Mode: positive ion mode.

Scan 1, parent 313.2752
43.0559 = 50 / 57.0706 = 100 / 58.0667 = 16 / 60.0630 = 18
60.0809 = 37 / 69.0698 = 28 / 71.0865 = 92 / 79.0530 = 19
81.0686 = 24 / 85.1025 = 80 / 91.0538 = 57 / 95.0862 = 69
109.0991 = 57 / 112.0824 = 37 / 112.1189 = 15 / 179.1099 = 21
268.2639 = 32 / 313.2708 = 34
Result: The ion is C19H37O3+. A better scan would help confirm this. RT = 7.5 min

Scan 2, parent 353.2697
55.0553 = 46 (C4H7+) / 67.0552 = 37 (C5H7+) / 79.0539 = 37 (C6H7+) / 81.0701 = 100 (C6H9+)
83.0853 = 42 (C6H11+) / 95.0860 = 91 (C7H11+) / 107.0842 = 32 / 109.1012 = 79 (C8H13+)
119.0855 = 56 (C9H11+) / 121.1021 = 77 (C9H13+) / 123.1177 = 48 (C9H15+) / 131.0856 = 52 (C10H11+)
135.1180 = 94 (C10H15+) / 147.1175 = 54 (C11H15+) / 161.1319 = 34 (C12H17+) / 163.1513 = 61
261.2223 = 80 (C18H29O+ loss of C3H8O3) / 335.2582 = 28 (C21H35O3+ loss of H2O)
Result: Likely the lipid MG 18:3 (C21H36O4, [M+H]+). RT = 6.7 min

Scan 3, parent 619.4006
147.0447 = 41 (C9H7O2+) / 165.0546 = 39 (C9H9O3+) / 175.1495 = 13 (C13H19+) / 177.1655 = 17
203.1798 = 29 (C15H23+) / 227.1283 = 80 (C12H19O4+) / 245.1405 = 19 / 261.1851 = 22 (C17H25O2+)
379.2139 = 13 (C21H31O6+) / 397.2224 = 81 / 409.3494 = 20 (C29H45O+) / 415.2336 = 100
437.3409 = 46 (C30H45O2+) / 549.3036 = 18 / 567.3196 = 23 / 584.3134 = 25
585.3273 = 38 / 619.4025 = 19 (C39H55O6+ (precursor))
Result: Ion formula probably C39H55O6+. RT = 7.0 min.
Candidates for C39H54O6 [M+H]+, with the chance of each: 3-O-cis-Coumaroylmaslinic acid, CC1(C)CCC2(C(=O)O)CCC3(C)C(=CCC4C5(C)CC(O)C(OC(=O)C=Cc6ccc(O)cc6)C(C)(C)C5CCC43C)C2C1 19%; 3-O-E-p-coumaroyl alphitolic acid, C=C(C)C1CCC2(C(=O)O)CCC3(C)C(CCC4C5(C)CC(O)C(OC(=O)C=Cc6ccc(O)cc6)C(C)(C)C5CCC43C)C12 8%; 2-O-E-p-coumaroyl alphitolic acid, C=C(C)C1CCC2(C(=O)O)CCC3(C)C(CCC4C5(C)CC(OC(=O)C=Cc6ccc(O)cc6)C(O)C(C)(C)C5CCC43C)C12 5%; CC1CCC2(C(=O)O)CCC3(C)C(=CCC4C5(C)CC(O)C(OC(=O)C=Cc6ccc(O)cc6)C(C)(C)C5CCC43C)C2C1C 5%; something else 63%

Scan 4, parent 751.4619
240.0616 = 16 / 265.1406 = 15 (C13H22NaO4+) / 309.1302 = 19 (C14H22NaO6+) / 368.1443 = 25 (C16H25NaO8+•)
393.2242 = 41 / 421.2190 = 31 (C21H34NaO7+) / 437.2148 = 16 (C21H34NaO8+) / 452.2378 = 50 (C22H37NaO8+•)
521.3076 = 16 (C27H46NaO8+) / 536.3318 = 21 (C28H49NaO8+•) / 549.3024 = 19 (C28H46NaO9+) / 563.3185 = 14 (C29H48NaO9+)
565.3351 = 22 / 593.3290 = 100 (C30H50NaO10+) / 594.3309 = 20 / 609.3242 = 86 (C30H50NaO11+)
705.4537 = 27 (C38H66NaO10+ loss of CH2O2) / 751.4584 = 47 (C39H68NaO12+ (precursor))
Result: Ion formula probably C39H68NaO12+. Another ion of the same compound would help confirm this. RT = 8.1 min

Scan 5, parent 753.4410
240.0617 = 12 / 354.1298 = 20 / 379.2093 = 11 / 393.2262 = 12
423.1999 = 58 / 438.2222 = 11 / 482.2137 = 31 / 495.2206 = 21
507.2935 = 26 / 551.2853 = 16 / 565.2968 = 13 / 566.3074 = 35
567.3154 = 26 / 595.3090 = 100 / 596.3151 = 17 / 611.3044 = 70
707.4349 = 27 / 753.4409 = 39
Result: Neutral losses: CH2O2 to 707.4349. Formula candidates: C35H65N2O15+ 0.18. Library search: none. RT = 7.7 min

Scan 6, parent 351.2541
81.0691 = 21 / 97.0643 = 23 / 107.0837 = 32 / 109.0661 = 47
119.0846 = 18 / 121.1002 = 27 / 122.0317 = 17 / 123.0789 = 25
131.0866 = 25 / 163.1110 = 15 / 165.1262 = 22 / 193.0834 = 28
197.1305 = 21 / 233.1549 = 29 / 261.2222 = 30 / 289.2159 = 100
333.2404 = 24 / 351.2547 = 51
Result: The ion is C21H35O4+. RT = 7.0 min

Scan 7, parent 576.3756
57.0698 = 11 (C4H9+) / 81.0698 = 8 (C6H9+) / 97.1023 = 12 (C7H13+) / 125.0964 = 34 (C8H13O+)
171.1024 = 27 (C9H15O3+) / 205.1220 = 8 (C13H17O2+) / 227.1268 = 60 / 228.1311 = 17
337.1712 = 8 / 369.2287 = 13 (C20H33O6+) / 371.2434 = 100 (C20H35O6+) / 388.2399 = 10
397.2240 = 56 / 398.2264 = 12 / 415.2325 = 44 (C21H35O8+) / 416.2411 = 14 (C21H36O8+•)
541.3359 = 46 (C29H49O9+ loss of H2O + NH3) / 542.3373 = 13
Result: Ion formula probably C29H54NO10+. RT = 6.5 min

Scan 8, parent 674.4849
83.0855 = 5 (C6H11+) / 157.0849 = 6 / 171.1027 = 8 (C9H15O3+) / 213.1126 = 33 (C11H17O4+)
214.1125 = 3 / 227.1278 = 51 (C12H19O4+) / 231.1231 = 5 (C11H19O5+) / 301.0522 = 3
383.2066 = 100 / 384.2067 = 9 / 401.2172 = 75 (C20H33O8+) / 402.2224 = 6
469.3519 = 33 (C27H49O6+) / 470.3530 = 5 / 483.3672 = 59 (C28H51O6+) / 639.4463 = 58 (C36H63O9+ loss of H2O + NH3)
640.4454 = 16 (C35H62NO9+ loss of CH6O) / 674.4926 = 4 (C36H68NO10+ (precursor))
Result: The ion is C36H68NO10+. Class: Glycerolipids. RT = 8.2 min

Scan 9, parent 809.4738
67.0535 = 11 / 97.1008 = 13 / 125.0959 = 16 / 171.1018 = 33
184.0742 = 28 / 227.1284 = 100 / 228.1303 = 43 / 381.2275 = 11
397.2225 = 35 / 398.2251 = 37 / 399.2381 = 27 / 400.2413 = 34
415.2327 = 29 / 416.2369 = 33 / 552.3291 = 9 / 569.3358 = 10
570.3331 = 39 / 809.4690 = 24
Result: Low-mass fragments fit 97.1008 C7H13+. No formula scored well. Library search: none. RT = 7.3 min

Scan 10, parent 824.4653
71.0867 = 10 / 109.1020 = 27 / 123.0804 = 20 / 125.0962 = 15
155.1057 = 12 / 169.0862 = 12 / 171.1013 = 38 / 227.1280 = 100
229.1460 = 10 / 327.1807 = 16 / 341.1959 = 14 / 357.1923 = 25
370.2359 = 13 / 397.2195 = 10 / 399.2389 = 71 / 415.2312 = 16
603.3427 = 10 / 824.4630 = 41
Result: Low-mass fragments fit 109.1020 C8H13+, 71.0867 C5H11+. No formula scored well. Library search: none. RT = 7.2 min

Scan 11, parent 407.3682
55.0548 = 100 (C4H7+) / 57.0337 = 44 / 69.0694 = 30 (C5H9+) / 81.0692 = 27 (C6H9+)
95.0860 = 56 (C7H11+) / 97.1008 = 37 (C7H13+) / 109.1018 = 46 (C8H13+) / 119.0867 = 47 (C9H11+)
121.1011 = 28 (C9H13+) / 123.1180 = 56 (C9H15+) / 135.1161 = 41 / 149.1330 = 35 (C11H17+)
172.1060 = 28 / 177.1651 = 54 (C13H21+) / 184.0725 = 29 / 201.1636 = 33 (C15H21+)
261.1805 = 34 / 407.3679 = 42 (C30H47+ (precursor))
Result: The ion is C30H47+. A better scan would help confirm this. RT = 6.6 min

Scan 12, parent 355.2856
45.0335 = 32 (C2H5O+) / 55.0550 = 27 (C4H7+) / 57.0333 = 36 (C3H5O+) / 57.0709 = 74 (C4H9+)
58.0645 = 26 / 67.0544 = 100 (C5H7+) / 68.0589 = 40 / 69.0694 = 37 (C5H9+)
71.0866 = 25 (C5H11+) / 81.0702 = 31 (C6H9+) / 83.0851 = 41 (C6H11+) / 95.0851 = 44 (C7H11+)
97.0994 = 40 / 121.1006 = 43 (C9H13+) / 123.1177 = 41 (C9H15+) / 133.1010 = 31 (C10H13+)
221.1905 = 27 (C15H25O+) / 355.2834 = 75 (C21H39O4+ (precursor))
Result: C21H39O4+; most likely C21H38O4 as [M+H]+. No structure assigned. RT = 7.1 min

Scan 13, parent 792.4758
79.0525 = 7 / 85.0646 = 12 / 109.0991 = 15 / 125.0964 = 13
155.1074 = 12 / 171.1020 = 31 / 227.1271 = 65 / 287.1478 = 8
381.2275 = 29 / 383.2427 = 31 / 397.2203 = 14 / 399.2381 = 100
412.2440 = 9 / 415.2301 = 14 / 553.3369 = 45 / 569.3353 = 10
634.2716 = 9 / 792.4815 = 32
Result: Low-mass fragments fit 155.1074 C9H15O2+. No formula scored well. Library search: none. RT = 7.7 min

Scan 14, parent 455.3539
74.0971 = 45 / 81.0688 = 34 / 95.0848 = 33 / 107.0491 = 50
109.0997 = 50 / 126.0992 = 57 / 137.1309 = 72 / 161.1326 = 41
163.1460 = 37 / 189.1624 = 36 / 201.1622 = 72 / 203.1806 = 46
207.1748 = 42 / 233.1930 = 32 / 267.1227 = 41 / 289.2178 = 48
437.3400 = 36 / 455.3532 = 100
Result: The ion is C30H47O3+. RT = 7.2 min

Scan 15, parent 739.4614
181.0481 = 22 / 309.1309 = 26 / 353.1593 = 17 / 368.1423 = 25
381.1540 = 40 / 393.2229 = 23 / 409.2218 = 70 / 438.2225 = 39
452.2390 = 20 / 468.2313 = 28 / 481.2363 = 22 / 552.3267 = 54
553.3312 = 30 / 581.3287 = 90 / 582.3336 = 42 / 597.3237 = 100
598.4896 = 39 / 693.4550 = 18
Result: Neutral losses: CH2O2 to 693.4550. No formula scored well. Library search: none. RT = 7.9 min

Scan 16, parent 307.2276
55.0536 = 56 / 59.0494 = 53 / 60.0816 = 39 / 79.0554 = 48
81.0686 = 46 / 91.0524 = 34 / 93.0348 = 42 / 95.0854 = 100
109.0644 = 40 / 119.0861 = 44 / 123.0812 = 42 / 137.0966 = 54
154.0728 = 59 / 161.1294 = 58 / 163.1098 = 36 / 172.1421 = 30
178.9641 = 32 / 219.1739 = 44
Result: The ion is C19H31O3+. RT = 6.9 min

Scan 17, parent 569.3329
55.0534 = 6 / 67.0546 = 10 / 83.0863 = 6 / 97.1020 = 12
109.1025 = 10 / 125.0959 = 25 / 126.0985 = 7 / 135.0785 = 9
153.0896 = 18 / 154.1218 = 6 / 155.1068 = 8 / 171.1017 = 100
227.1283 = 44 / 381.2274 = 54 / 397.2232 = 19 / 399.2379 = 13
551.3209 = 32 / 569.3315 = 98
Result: Neutral losses: H2O to 551.3209. Formula candidates: C28H50NaO10+ 0.65. Top candidate: [M+Na]+ of C28H50O10. Under C28H50NaO10+: peaks explained: 551.3209 C28H48NaO9+, 397.2232 C21H33O7+, 227.1283 C12H19O4+, 171.1017 C9H15O3+, 155.1068 C9H15O2+, 153.0896 C7H14NaO2+, 135.0785 C7H12NaO+, 125.0959 C8H13O+, 97.1020 C7H13+, 83.0863 C6H11+, 67.0546 C5H7+, 55.0534 C4H7+. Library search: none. RT = 7.3 min

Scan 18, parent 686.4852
55.0564 = 8 / 74.0965 = 8 / 123.0396 = 6 / 151.0772 = 6
170.1151 = 6 / 171.1012 = 11 (C9H15O3+) / 185.1186 = 6 (C10H17O3+) / 227.1284 = 47 (C12H19O4+)
239.2387 = 7 (C16H31O+) / 255.2322 = 5 (C16H31O2+) / 395.2099 = 15 / 413.2174 = 100 (C21H33O8+)
414.2202 = 17 / 481.3513 = 35 (C28H49O6+) / 483.3648 = 18 / 511.2015 = 8
651.4476 = 53 (C37H63O9+ loss of H2O + NH3) / 652.4415 = 9 (C36H62NO9+ loss of CH6O)
Result: C37H68NO10+; most likely C37H64O10 as [M+NH4]+. No structure assigned. A better scan would help confirm this. RT = 8.3 min

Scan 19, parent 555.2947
43.0189 = 8 (C2H3O+) / 57.0710 = 25 (C4H9+) / 67.0556 = 7 / 71.0862 = 8 (C5H11+)
81.0696 = 8 (C6H9+) / 83.0858 = 19 (C6H11+) / 95.0858 = 15 (C7H11+) / 98.9858 = 10
109.1013 = 7 (C8H13+) / 155.0111 = 89 (C3H8O5P+) / 177.1134 = 7 (C8H17O4+) / 239.2365 = 11 (C16H31O+)
240.2411 = 10 / 313.2747 = 100 (C19H37O3+) / 317.0628 = 13 (C9H18O10P+) / 367.1765 = 7
385.2247 = 9 (C20H33O7+) / 537.2823 = 19 (C25H46O10P+ loss of H2O)
Result: Likely the lipid LPI 16:0 (C25H49O12P, [M+H-H2O]+). RT = 6.4 min

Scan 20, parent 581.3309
40.9617 = 1 / 55.0183 = 2 (C3H3O+) / 56.0576 = 1 / 57.0721 = 1
80.0576 = 1 / 83.0847 = 1 / 98.1046 = 1 / 138.0289 = 1
155.0102 = 2 / 171.1031 = 1 / 211.0961 = 2 (C11H15O4+) / 227.1269 = 4
251.1239 = 2 / 323.1456 = 2 (C15H24NaO6+) / 393.2238 = 13 (C20H34NaO6+) / 437.2125 = 4
467.2589 = 1 / 581.3296 = 100 (C29H50NaO10+ (precursor))
Result: Ion formula probably C29H50NaO10+. RT = 6.5 min

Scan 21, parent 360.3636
41.0397 = 3 / 58.0655 = 24 (C3H8N+) / 91.0549 = 45 (C7H7+) / 95.0872 = 4
97.9915 = 2 / 105.0349 = 4 / 119.0860 = 17 (C9H11+) / 163.0761 = 7
163.1073 = 4 / 178.9629 = 2 / 185.1315 = 2 / 210.0975 = 3
230.1335 = 4 / 239.1363 = 2 / 240.2684 = 3 (C16H34N+) / 268.3008 = 26 (C18H38N+ loss of C7H8)
269.3028 = 5 / 360.3636 = 100 (C25H46N+ (precursor))
Result: Likely Cetalkonium, CCCCCCCCCCCCCCCC[N+](C)(C)Cc1ccccc1 or a close isomer (C25H46N, [M]+). Class: Benzene and substituted derivatives. RT = 6.4 min.
Candidates for C25H46N [M]+, with the chance of each: Cetalkonium, CCCCCCCCCCCCCCCC[N+](C)(C)Cc1ccccc1 88%; something else 12%

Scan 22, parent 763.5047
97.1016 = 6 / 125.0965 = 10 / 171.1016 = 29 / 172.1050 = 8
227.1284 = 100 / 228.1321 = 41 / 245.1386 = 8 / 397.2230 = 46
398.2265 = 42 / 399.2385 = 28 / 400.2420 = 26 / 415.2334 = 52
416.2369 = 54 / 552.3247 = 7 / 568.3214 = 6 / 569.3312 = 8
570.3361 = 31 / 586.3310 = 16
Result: Ion formula probably C39H72NO13+. What was isolated is the M+1 isotope of that ion. RT = 7.8 min

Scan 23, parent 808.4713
97.1012 = 9 (C7H13+) / 109.1013 = 10 (C8H13+) / 125.0966 = 11 (C8H13O+) / 153.0916 = 7 (C9H13O2+)
155.1059 = 7 / 171.1014 = 31 (C9H15O3+) / 227.1285 = 100 (C12H19O4+) / 245.1376 = 6 (C12H21O5+)
381.2270 = 8 (C21H33O6+) / 397.2234 = 60 (C21H33O7+) / 398.2259 = 6 / 399.2385 = 47 (C21H35O7+)
415.2340 = 58 (C21H35O8+) / 416.2370 = 5 / 551.3223 = 18 / 569.3323 = 42 (C30H49O10+)
570.3344 = 6 / 808.4721 = 6 (C39H70NO16+ (precursor))
Result: Ion formula probably C39H70NO16+. RT = 7.3 min

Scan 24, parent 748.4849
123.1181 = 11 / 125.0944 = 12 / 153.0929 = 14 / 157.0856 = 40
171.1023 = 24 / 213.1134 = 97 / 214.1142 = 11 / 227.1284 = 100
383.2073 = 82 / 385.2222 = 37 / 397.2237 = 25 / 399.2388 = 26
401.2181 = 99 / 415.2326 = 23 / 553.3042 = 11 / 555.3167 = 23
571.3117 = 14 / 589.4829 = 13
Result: Low-mass fragments fit 171.1023 C9H15O3+, 123.1181 C9H15+. No formula scored well. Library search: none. RT = 7.7 min

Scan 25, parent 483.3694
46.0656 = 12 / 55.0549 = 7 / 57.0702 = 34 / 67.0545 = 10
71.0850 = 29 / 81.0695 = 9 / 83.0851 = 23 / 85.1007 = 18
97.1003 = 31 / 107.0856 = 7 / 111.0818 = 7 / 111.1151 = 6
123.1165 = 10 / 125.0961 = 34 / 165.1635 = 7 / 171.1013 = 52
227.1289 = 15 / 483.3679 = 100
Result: Low-mass fragments fit 165.1635 C12H21+, 123.1165 C9H15+, 107.0856 C8H11+, 85.1007 C6H13+, 83.0851 C6H11+, 81.0695 C6H9+, 71.0850 C5H11+, 67.0545 C5H7+, 57.0702 C4H9+, 55.0549 C4H7+, 46.0656 C2H8N+. No formula scored well. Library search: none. RT = 8.0 min

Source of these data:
Study design: Pooled quality control sample made from 199 apple fruit samples was analysed by data-dependent iterative MS/MS to support metabolite annotation. Runs differ only in collision energy (20 eV or 40 eV) with five injections each.
Run type: pooled QC
Method: positive ESI, C18, iterative data-dependent MS/MS, collision energy 20 eV
Title: Apple Fruit Methanolic Extraction of Metabolites - Data Dependent LC-MSMS
